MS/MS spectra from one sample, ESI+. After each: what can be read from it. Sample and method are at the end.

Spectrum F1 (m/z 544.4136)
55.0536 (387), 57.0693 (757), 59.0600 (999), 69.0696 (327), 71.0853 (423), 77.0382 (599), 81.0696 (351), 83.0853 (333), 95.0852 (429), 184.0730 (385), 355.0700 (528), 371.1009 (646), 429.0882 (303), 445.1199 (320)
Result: Fragments with one fitting formula: 95.0852 C7H11+, 83.0853 C6H11+, 81.0696 C6H9+, 77.0382 C6H5+, 71.0853 C5H11+, 69.0696 C5H9+, 59.0600 C2H7N2+. Eluted at 17.2 min.

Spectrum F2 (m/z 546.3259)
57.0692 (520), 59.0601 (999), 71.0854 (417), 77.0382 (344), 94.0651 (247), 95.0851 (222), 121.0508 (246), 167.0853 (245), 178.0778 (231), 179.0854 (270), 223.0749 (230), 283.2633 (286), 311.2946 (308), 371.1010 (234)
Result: Fragments with one fitting formula: 94.0651 C6H8N+, 77.0382 C6H5+, 71.0854 C5H11+, 59.0601 C2H7N2+. Eluted at 17.2 min.

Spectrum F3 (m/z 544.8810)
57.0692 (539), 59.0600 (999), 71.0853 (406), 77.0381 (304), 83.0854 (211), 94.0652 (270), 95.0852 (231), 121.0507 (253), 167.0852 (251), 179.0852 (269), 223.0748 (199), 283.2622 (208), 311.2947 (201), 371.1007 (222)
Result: Fragments with one fitting formula: 95.0852 C7H11+, 94.0652 C6H8N+, 83.0854 C6H11+, 71.0853 C5H11+, 59.0600 C2H7N2+. Eluted at 17.2 min.

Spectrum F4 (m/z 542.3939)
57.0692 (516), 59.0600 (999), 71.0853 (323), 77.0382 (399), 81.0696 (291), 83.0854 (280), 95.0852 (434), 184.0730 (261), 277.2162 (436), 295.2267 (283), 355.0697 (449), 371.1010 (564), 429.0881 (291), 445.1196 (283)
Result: Fragments with one fitting formula: 95.0852 C7H11+, 83.0854 C6H11+, 81.0696 C6H9+, 77.0382 C6H5+, 71.0853 C5H11+, 59.0600 C2H7N2+. Eluted at 17.4 min.

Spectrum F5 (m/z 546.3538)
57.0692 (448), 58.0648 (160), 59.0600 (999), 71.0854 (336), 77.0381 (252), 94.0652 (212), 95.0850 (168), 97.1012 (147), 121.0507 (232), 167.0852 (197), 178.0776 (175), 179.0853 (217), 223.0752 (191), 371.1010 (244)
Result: Fragments with one fitting formula: 97.1012 C7H13+, 94.0652 C6H8N+, 71.0854 C5H11+, 59.0600 C2H7N2+, 58.0648 C3H8N+. Eluted at 17.4 min.

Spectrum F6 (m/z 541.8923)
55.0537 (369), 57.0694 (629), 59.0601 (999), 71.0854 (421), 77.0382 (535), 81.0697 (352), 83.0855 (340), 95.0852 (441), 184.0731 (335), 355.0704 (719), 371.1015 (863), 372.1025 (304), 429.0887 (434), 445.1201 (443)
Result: Fragments with one fitting formula: 95.0852 C7H11+, 83.0855 C6H11+, 81.0697 C6H9+, 77.0382 C6H5+, 71.0854 C5H11+, 59.0601 C2H7N2+. Eluted at 17.5 min.

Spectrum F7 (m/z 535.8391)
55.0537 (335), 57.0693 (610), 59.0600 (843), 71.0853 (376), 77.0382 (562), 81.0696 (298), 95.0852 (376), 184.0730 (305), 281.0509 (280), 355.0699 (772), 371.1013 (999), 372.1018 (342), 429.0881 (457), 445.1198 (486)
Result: Fragments with one fitting formula: 95.0852 C7H11+, 81.0696 C6H9+, 77.0382 C6H5+, 71.0853 C5H11+, 59.0600 C2H7N2+. Eluted at 17.5 min.

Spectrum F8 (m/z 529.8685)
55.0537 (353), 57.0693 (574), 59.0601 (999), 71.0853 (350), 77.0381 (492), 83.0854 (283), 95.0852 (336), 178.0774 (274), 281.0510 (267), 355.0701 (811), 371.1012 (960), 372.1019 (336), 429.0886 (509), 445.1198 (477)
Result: Fragments with one fitting formula: 95.0852 C7H11+, 83.0854 C6H11+, 71.0853 C5H11+, 59.0601 C2H7N2+. Eluted at 17.7 min.

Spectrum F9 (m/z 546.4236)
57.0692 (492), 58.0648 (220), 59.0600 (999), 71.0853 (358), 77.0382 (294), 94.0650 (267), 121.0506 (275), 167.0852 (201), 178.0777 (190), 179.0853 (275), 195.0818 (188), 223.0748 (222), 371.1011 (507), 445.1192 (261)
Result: Fragments with one fitting formula: 94.0650 C6H8N+, 77.0382 C6H5+, 71.0853 C5H11+, 59.0600 C2H7N2+, 58.0648 C3H8N+. Eluted at 17.7 min.

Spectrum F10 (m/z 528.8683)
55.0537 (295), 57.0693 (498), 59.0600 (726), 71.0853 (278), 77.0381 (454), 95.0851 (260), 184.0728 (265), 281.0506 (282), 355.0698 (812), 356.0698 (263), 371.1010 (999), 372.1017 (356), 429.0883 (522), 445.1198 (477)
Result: Fragments with one fitting formula: 71.0853 C5H11+, 59.0600 C2H7N2+. Eluted at 17.8 min.

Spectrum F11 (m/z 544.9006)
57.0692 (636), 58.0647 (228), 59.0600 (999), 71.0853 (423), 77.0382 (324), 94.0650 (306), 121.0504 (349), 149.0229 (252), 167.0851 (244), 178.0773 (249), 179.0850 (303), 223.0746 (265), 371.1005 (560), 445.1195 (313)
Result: Fragments with one fitting formula: 94.0650 C6H8N+, 77.0382 C6H5+, 71.0853 C5H11+, 59.0600 C2H7N2+, 58.0647 C3H8N+. Eluted at 17.9 min.

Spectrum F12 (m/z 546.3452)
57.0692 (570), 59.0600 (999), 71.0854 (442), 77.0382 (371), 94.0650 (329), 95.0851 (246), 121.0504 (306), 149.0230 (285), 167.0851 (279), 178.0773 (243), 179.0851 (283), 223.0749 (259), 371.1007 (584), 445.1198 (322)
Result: Fragments with one fitting formula: 149.0230 C8H5O3+, 94.0650 C6H8N+, 77.0382 C6H5+, 71.0854 C5H11+, 59.0600 C2H7N2+. Possible markers: 149.0230 (phthalate). Eluted at 17.9 min.

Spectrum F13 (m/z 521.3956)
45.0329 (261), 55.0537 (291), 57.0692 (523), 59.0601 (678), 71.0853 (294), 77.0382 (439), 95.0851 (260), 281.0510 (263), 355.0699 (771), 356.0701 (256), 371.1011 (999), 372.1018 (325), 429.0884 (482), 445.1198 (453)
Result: Fragments with one fitting formula: 77.0382 C6H5+, 71.0853 C5H11+, 59.0601 C2H7N2+. Eluted at 17.9 min.

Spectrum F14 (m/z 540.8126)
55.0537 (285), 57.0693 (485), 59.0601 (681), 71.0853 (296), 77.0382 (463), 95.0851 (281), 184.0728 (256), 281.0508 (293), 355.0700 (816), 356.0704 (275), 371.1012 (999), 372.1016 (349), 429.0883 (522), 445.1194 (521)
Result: Fragments with one fitting formula: 77.0382 C6H5+, 71.0853 C5H11+, 59.0601 C2H7N2+. Eluted at 17.9 min.

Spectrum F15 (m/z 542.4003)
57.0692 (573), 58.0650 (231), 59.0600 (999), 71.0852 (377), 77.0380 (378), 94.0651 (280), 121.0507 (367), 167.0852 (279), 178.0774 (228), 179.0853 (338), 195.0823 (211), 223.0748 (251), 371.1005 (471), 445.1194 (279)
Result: Fragments with one fitting formula: 94.0651 C6H8N+, 71.0852 C5H11+, 59.0600 C2H7N2+, 58.0650 C3H8N+. Eluted at 18.0 min.

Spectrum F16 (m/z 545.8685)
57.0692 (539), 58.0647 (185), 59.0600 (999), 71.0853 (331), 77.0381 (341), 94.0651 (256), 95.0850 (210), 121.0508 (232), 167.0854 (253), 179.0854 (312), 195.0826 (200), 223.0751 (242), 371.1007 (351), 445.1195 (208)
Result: Fragments with one fitting formula: 94.0651 C6H8N+, 71.0853 C5H11+, 59.0600 C2H7N2+, 58.0647 C3H8N+. Eluted at 18.2 min.

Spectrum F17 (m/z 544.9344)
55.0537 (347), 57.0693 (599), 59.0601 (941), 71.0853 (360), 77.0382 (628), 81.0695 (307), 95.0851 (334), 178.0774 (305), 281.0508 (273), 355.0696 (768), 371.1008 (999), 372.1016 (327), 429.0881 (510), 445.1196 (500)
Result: Fragments with one fitting formula: 81.0695 C6H9+, 77.0382 C6H5+, 71.0853 C5H11+, 59.0601 C2H7N2+. Eluted at 18.2 min.

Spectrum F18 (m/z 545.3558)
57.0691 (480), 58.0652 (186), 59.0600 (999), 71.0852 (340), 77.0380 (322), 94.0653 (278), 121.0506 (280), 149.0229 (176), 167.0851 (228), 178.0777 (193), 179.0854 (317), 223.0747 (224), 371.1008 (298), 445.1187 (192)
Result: Fragments with one fitting formula: 94.0653 C6H8N+, 71.0852 C5H11+, 59.0600 C2H7N2+, 58.0652 C3H8N+. Eluted at 18.2 min.

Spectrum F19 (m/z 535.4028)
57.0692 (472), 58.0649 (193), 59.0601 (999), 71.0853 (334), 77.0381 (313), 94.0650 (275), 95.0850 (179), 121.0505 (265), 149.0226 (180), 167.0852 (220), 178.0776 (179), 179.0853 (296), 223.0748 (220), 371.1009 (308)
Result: Fragments with one fitting formula: 94.0650 C6H8N+, 71.0853 C5H11+, 59.0601 C2H7N2+, 58.0649 C3H8N+. Eluted at 18.3 min.

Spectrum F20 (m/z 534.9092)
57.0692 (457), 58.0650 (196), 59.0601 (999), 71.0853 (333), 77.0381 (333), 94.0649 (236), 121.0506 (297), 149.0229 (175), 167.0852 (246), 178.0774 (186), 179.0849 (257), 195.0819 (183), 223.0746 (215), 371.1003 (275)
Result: Fragments with one fitting formula: 94.0649 C6H8N+, 71.0853 C5H11+, 59.0601 C2H7N2+, 58.0650 C3H8N+. Eluted at 18.3 min.

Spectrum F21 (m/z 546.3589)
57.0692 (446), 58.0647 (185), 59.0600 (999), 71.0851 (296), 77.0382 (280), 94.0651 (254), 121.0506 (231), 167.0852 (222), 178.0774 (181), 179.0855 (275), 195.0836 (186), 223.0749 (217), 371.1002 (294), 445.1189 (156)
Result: Fragments with one fitting formula: 94.0651 C6H8N+, 77.0382 C6H5+, 71.0851 C5H11+, 59.0600 C2H7N2+, 58.0647 C3H8N+. Eluted at 18.3 min.

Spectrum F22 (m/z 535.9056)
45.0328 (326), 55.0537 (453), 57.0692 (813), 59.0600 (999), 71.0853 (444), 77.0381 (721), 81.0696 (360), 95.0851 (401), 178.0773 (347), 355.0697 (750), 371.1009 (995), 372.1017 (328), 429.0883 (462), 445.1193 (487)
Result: Fragments with one fitting formula: 95.0851 C7H11+, 81.0696 C6H9+, 71.0853 C5H11+, 59.0600 C2H7N2+. Eluted at 18.4 min.

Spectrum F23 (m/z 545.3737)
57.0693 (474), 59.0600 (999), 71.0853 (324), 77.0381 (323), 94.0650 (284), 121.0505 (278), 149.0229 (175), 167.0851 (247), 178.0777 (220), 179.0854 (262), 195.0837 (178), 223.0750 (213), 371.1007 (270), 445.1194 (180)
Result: Fragments with one fitting formula: 94.0650 C6H8N+, 71.0853 C5H11+, 59.0600 C2H7N2+. Eluted at 18.5 min.

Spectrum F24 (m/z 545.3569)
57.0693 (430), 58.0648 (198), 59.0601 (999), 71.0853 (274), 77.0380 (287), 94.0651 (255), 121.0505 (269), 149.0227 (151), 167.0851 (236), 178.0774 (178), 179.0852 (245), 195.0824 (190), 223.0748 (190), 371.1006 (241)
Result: Fragments with one fitting formula: 94.0651 C6H8N+, 71.0853 C5H11+, 59.0601 C2H7N2+, 58.0648 C3H8N+. Eluted at 18.6 min.

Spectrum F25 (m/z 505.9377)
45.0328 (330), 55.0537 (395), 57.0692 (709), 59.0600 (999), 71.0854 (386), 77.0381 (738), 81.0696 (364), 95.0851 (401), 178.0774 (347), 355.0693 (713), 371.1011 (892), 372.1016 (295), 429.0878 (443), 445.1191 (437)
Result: Fragments with one fitting formula: 81.0696 C6H9+, 71.0854 C5H11+, 59.0600 C2H7N2+. Eluted at 18.7 min.

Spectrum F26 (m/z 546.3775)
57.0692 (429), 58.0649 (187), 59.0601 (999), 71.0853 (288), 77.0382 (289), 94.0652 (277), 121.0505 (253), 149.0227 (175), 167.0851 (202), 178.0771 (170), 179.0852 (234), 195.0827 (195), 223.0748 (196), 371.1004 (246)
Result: Fragments with one fitting formula: 94.0652 C6H8N+, 77.0382 C6H5+, 71.0853 C5H11+, 59.0601 C2H7N2+, 58.0649 C3H8N+. Eluted at 18.9 min.

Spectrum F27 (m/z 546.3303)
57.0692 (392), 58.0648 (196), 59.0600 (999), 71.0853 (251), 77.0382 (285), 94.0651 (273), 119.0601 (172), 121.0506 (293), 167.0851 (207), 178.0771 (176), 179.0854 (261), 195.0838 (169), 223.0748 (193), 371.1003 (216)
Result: Fragments with one fitting formula: 119.0601 C7H7N2+, 94.0651 C6H8N+, 77.0382 C6H5+, 71.0853 C5H11+, 59.0600 C2H7N2+, 58.0648 C3H8N+. Eluted at 18.9 min.

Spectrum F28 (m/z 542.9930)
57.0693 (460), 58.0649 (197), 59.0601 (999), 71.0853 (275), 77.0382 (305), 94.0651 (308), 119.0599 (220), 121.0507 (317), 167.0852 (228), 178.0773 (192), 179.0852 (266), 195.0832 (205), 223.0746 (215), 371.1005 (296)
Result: Fragments with one fitting formula: 94.0651 C6H8N+, 77.0382 C6H5+, 71.0853 C5H11+, 59.0601 C2H7N2+, 58.0649 C3H8N+. Eluted at 19.1 min.

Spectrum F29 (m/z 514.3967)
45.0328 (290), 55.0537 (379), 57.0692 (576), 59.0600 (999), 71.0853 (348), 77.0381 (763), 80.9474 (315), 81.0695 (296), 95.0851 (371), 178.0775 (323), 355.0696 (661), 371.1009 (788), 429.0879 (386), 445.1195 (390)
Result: Fragments with one fitting formula: 81.0695 C6H9+, 71.0853 C5H11+, 59.0600 C2H7N2+. Eluted at 19.1 min.

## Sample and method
Organism listed for the study: Water
Run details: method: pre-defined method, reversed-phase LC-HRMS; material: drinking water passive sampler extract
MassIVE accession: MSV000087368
